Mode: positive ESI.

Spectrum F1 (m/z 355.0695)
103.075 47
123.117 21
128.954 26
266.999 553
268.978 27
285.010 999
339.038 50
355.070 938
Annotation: Likely siloxane background ion. Retention time: 16.6 min.

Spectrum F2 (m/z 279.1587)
95.085 294 C7H11+ loss of C9H12O4
99.080 190 C6H11O+ loss of C10H12O3
109.101 294 C8H13+ loss of C8H10O4
121.100 276 C9H13+ loss of C7H10O4
123.116 215 C9H15+ loss of C7H8O4
137.133 199 C10H17+ loss of C6H6O4
149.023 999 C8H5O3+ loss of C8H18O
149.134 217
161.132 278 C12H17+ loss of C4H6O4
169.124 173
223.171 232
244.217 300
261.205 639
262.225 545
Annotation: Ion C16H23O4+, likely [M+H]+ of C16H22O4; structure open. Likely class: Benzene and substituted derivatives. Retention time: 16.9 min.
Structure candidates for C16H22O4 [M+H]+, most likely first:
Dibutyl phthalate, CCCCOC(=O)c1ccccc1C(=O)OCCCC, p=0.09
Octyl hydrogen phthalate, CCCCCCCCOC(=O)c1ccccc1C(=O)O, p=0.04
Diisobutyl phthalate, CC(C)COC(=O)c1ccccc1C(=O)OCC(C)C, p=0.03
something else, p=0.84

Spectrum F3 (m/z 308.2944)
95.085 614 C7H11+
97.101 324 C7H13+
109.101 487 C8H13+ loss of C12H25NO
121.101 187 C9H13+ loss of C11H25NO
123.117 325 C9H15+ loss of C11H23NO
133.101 186 C10H13+ loss of C10H25NO
135.117 211 C10H15+ loss of C10H23NO
137.132 236 C10H17+ loss of C10H21NO
147.117 185 C11H15+ loss of C9H23NO
149.132 197 C11H17+ loss of C9H21NO
161.133 223 C12H17+ loss of C8H21NO
273.258 837 C20H33+ loss of H2O + NH3
291.268 999 C20H35O+ loss of NH3
308.294 967 C20H38NO+ (precursor)
Annotation: Likely the lipid FA 20:2 amide (C20H37NO, [M+H]+). Retention time: 17.1 min.

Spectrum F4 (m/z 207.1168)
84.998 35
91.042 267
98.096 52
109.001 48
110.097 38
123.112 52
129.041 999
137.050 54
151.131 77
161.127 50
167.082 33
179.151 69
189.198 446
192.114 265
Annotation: Ion formula C16H15+; adduct and structure open. This scan alone may not settle the call. Some main peaks are unassigned, so the spectrum may be mixed. Retention time: 17.3 min.

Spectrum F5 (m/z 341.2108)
107.049 102 C7H7O+
128.954 159
135.080 903 C9H11O+
149.060 148 C9H9O2+ loss of C13H20O
149.096 183 C10H13O+ loss of C12H16O2
151.075 469 C9H11O2+ loss of C13H18O
163.075 93 C10H11O2+ loss of C12H18O
163.112 684 C11H15O+ loss of C11H14O2
173.097 74 C12H13O+ loss of C10H16O2
175.112 81 C12H15O+ loss of C10H14O2
191.143 125 C13H19O+ loss of C9H10O2
201.127 130 C14H17O+ loss of C8H12O2
219.138 999 C14H19O2+ loss of C8H10O
341.214 220 C22H29O3+ (precursor)
Annotation: Ion C22H29O3+, likely [M+H]+ of C22H28O3; structure open. Retention time: 17.6 min.

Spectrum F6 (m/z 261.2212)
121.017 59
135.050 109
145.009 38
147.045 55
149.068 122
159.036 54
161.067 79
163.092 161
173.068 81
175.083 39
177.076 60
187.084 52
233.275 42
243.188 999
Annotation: Ion formula C18H29O+; adduct and structure open. This scan alone may not settle the call. Some main peaks are unassigned, so the spectrum may be mixed. Retention time: 17.9 min.

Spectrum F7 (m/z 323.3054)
95.085 274 C7H11+
107.085 164 C8H11+
109.101 350 C8H13+
123.117 591 C9H15+
135.081 190 C9H11O+ loss of C11H28N2
135.116 202 C10H15+ loss of C10H24N2O
137.132 151 C10H17+ loss of C10H22N2O
149.133 173 C11H17+ loss of C9H22N2O
151.148 140 C11H19+ loss of C9H20N2O
163.150 160
179.182 132
212.108 416
268.170 999
305.246 174
Annotation: Best ion formula, uncertain: C20H39N2O+. Another ion of the same compound would help confirm this. Retention time: 17.9 min.

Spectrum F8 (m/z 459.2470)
146.982 370 C2H5NaO4P+
169.088 9
174.874 11
186.808 9
229.142 9
232.868 11
236.019 9
257.247 12
289.118 12
313.274 278 C19H37O3+ loss of C2H4NaO4P
392.825 9
403.202 31
415.222 46 C19H37NaO6P+ loss of C2H4O
459.248 999 C21H41NaO7P+ (precursor)
Annotation: Tentatively C=COP(=O)(O)OCC(O)COC(=O)CCCCCCCCCCCCCCC or a related isomer (C21H41O7P, [M+Na]+). Likely class: Glycerophospholipids. Retention time: 18.7 min.
Structure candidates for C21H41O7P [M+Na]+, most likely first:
C=COP(=O)(O)OCC(O)COC(=O)CCCCCCCCCCCCCCC, p=0.25
CCCCCCCCCCCCCCCC(=O)OCC(O)COP1(=O)OCCO1 (in silico), p=0.10
something else, p=0.65

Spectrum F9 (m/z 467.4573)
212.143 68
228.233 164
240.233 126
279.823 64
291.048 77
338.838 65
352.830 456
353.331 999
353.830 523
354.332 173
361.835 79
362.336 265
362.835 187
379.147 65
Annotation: Best ion formula, uncertain: C29H59N2O2+. Retention time: 18.7 min.

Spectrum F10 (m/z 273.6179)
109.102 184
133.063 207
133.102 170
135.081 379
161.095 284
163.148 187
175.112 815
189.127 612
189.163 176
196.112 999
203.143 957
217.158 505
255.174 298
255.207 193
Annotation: Not annotated. Retention time: 18.8 min.

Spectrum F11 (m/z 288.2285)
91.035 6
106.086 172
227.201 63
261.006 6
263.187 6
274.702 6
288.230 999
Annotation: Best ion formula, uncertain: C17H31NNaO+. Another ion of the same compound would help confirm this. Retention time: 18.9 min.

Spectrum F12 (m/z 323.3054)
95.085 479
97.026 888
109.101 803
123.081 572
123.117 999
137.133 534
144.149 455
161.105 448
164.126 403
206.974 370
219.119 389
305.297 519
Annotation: Ion formula C20H39N2O+; adduct and structure open. Retention time: 19.1 min.

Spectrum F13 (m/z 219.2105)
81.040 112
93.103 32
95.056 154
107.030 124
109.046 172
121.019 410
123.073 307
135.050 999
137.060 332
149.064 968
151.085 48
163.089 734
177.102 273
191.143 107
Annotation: Ion formula C16H27+; adduct and structure open. This scan alone may not settle the call. Some main peaks are unassigned, so the spectrum may be mixed. Retention time: 19.4 min.

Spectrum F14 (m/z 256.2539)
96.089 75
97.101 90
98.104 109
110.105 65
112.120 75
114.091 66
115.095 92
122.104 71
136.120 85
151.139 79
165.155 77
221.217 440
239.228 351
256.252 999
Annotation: Mass differences fit NH3 to 239.228, H2O + NH3 to 221.217. Retention time: 19.4 min.

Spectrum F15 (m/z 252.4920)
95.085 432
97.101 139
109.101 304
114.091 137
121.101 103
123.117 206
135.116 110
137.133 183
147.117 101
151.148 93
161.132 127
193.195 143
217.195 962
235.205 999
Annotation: No annotation. Retention time: 19.8 min.

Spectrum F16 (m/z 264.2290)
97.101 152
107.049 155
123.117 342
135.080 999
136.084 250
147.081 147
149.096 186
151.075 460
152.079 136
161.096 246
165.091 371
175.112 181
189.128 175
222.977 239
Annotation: Best ion formula, uncertain: C15H31NNaO+. Another ion of the same compound would help confirm this. Retention time: 19.9 min.

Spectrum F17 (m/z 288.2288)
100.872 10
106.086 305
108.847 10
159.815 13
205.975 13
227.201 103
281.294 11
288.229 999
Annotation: Ion formula C17H31NNaO+; adduct and structure open. Another ion of the same compound would help confirm this. Retention time: 20.1 min.

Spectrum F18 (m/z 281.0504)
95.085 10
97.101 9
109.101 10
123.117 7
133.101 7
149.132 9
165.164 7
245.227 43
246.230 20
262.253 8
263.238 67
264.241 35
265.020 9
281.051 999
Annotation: No annotation. Retention time: 20.1 min.

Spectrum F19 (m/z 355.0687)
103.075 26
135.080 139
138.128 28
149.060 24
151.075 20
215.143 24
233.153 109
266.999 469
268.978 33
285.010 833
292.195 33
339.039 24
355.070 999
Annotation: Likely siloxane background ion. Retention time: 20.2 min.

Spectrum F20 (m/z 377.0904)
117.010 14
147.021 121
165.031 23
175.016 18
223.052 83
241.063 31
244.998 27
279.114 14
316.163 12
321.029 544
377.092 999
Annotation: Likely metal adduct ion. Retention time: 20.4 min.

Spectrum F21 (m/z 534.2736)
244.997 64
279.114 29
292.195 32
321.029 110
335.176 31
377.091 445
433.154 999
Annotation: No confident match or formula. Retention time: 20.4 min.

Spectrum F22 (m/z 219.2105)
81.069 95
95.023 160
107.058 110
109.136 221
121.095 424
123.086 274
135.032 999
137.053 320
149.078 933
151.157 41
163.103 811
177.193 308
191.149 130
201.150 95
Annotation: Ion formula C16H27+; adduct and structure open. This scan alone may not settle the call. Some main peaks are unassigned, so the spectrum may be mixed. Retention time: 20.6 min.

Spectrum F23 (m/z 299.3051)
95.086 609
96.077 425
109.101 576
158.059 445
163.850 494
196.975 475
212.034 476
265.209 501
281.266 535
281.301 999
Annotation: Best ion formula, uncertain: C18H39N2O+. Another ion of the same compound would help confirm this. Retention time: 20.8 min.

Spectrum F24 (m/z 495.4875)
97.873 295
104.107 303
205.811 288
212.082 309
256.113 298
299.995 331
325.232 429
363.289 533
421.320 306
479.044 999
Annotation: Best ion formula, uncertain: C31H63N2O2+. This scan alone may not settle the call. Retention time: 21.0 min.

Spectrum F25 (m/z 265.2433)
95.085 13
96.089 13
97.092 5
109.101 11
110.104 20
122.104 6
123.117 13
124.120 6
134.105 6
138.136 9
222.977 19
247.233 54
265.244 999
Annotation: Mass differences fit H2O to 247.233. Retention time: 21.1 min.

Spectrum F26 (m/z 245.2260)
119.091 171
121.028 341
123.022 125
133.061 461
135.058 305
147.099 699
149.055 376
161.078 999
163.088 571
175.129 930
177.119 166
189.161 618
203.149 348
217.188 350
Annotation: Ion formula C18H29+; adduct and structure open. Possibly formed in the source. Some main peaks are unassigned, so the spectrum may be mixed. Retention time: 21.2 min.

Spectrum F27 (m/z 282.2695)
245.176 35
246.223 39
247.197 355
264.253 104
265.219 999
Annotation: Best ion formula, uncertain: C18H34NO+. What was isolated is the M+2 isotope of that ion. Retention time: 21.2 min.

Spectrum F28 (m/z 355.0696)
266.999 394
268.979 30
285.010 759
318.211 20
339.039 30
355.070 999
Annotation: Likely siloxane background ion. Retention time: 21.4 min.

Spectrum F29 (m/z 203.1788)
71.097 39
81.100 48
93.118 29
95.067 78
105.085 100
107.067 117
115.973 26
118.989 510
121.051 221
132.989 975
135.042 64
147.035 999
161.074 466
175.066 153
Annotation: Ion formula C15H23+; adduct and structure open. This scan alone may not settle the call. Some main peaks are unassigned, so the spectrum may be mixed. Retention time: 21.5 min.

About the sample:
Sample origin: Homo sapiens
MS platform: LTQ Orbitrap Velos
Run details: treatment: MERS-CoV delta35 mutant infection; material: Calu-3 2B4 cells; time: 12 hours; method: lipidomics, positive mode
Dataset: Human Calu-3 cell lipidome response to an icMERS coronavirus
